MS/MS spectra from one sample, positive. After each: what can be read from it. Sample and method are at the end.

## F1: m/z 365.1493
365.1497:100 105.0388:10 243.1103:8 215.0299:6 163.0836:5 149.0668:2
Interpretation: Candidate ion formulas, none certain: C13H25N4O6S+ 0.09. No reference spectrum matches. Observed at 424 s.

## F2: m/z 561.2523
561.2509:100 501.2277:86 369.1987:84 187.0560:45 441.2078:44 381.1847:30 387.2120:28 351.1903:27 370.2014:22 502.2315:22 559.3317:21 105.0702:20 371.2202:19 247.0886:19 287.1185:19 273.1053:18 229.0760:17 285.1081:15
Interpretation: Precursor loses C2H4O2 to 501.2277, C6H12O6 to 381.1847. Formula: undetermined. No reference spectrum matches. Observed at 356 s.

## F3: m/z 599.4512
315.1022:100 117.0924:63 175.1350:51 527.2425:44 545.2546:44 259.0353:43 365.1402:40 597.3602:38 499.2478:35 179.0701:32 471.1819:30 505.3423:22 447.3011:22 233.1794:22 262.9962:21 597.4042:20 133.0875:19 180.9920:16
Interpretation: Candidate ion formulas, none certain: C32H64NaO8+ 0.09. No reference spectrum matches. Observed at 504 s.

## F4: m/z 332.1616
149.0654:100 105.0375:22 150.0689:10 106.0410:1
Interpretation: Tentative composition C16H27ClNO4+. This scan alone may not settle the call. Some main peaks are unassigned, so the spectrum may be mixed. Observed at 183 s.

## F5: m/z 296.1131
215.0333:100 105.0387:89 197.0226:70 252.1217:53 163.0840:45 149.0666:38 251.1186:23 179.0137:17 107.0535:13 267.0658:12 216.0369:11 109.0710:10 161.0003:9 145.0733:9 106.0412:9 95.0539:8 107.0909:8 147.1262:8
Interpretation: Precursor loses CO2 to 252.1217. Fragments with one fitting formula: 147.1262 C5H15N4O+. Formula: undetermined. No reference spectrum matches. Observed at 271 s.

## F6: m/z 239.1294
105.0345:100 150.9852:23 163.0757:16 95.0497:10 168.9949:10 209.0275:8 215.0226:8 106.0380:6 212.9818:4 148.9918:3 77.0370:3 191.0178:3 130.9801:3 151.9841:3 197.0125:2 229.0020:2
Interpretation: C13H19O4+; most likely C13H18O4 as [M+H]+. No structure assigned. Likely class: Benzene and substituted derivatives. This scan alone may not settle the call. Estimated probability 0.91. Observed at 395 s.
Assigned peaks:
95.0497 = C6H7O+ (C7H12O3 lost)
105.0345 = C7H5O+ (C6H14O3 lost)
163.0757 = C10H11O2+ (C3H8O2 lost)

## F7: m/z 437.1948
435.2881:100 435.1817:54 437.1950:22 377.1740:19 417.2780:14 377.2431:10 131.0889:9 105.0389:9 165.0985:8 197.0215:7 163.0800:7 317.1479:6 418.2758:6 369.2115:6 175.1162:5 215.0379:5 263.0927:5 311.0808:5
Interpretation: Tentative composition C24H30NaO6+. Observed at 285 s.

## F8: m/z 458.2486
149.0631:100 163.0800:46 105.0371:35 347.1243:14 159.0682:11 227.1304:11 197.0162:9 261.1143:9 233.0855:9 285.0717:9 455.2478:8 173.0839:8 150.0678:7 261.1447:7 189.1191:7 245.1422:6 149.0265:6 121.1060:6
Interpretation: Candidate ion formulas, none certain: C25H36N3O3S+ 0.10. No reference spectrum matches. Observed at 323 s.

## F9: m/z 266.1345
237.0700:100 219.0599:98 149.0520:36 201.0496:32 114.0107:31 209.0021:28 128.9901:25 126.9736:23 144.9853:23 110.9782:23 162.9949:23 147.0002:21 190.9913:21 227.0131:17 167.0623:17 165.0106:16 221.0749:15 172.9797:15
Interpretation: Precursor loses C2H7N to 221.0749. Formula: undetermined. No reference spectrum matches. Observed at 327 s.

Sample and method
Organism: Homo sapiens
Acquired on: maXis
Preparation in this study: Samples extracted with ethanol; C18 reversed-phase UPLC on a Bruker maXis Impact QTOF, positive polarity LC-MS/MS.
Method: C18 RP-UPLC maXis Impact positive mode
Clinical group: healthy late preterm infant
Material: oral cavity swab
